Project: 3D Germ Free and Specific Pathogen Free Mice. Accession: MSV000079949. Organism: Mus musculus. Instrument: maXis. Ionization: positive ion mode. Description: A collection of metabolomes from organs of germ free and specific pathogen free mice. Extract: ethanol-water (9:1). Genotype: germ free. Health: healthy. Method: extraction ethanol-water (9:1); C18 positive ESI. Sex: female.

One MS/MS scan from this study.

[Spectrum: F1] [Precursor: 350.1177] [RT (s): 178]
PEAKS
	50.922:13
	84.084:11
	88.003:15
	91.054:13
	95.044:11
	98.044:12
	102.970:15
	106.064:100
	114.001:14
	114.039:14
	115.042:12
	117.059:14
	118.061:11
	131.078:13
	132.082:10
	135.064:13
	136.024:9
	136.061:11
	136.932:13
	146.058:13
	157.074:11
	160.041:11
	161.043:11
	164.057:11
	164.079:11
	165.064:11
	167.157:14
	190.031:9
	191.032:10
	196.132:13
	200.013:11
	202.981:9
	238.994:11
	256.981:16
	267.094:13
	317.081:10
Tentatively Ampicillin, CC1(C)SC2C(NC(=O)C(N)c3ccccc3)C(=O)N2C1C(=O)O or a related isomer (C16H19N3O4S, [M+H]+). Class: Lactams. Confidence 0.62.
Possible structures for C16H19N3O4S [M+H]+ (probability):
Ampicillin, CC1(C)SC2C(NC(=O)C(N)c3ccccc3)C(=O)N2C1C(=O)O: 0.62
other: 0.38
Peak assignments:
200.013 C6H6N3O3S+
136.061 C4H10NO4+
132.082 C9H10N+
118.061 C3H8N3O2+
115.042 C8H5N+•
114.001 C4H4NOS+
106.064 C7H8N+
91.054 C7H7+
88.003 C2H2NO3+
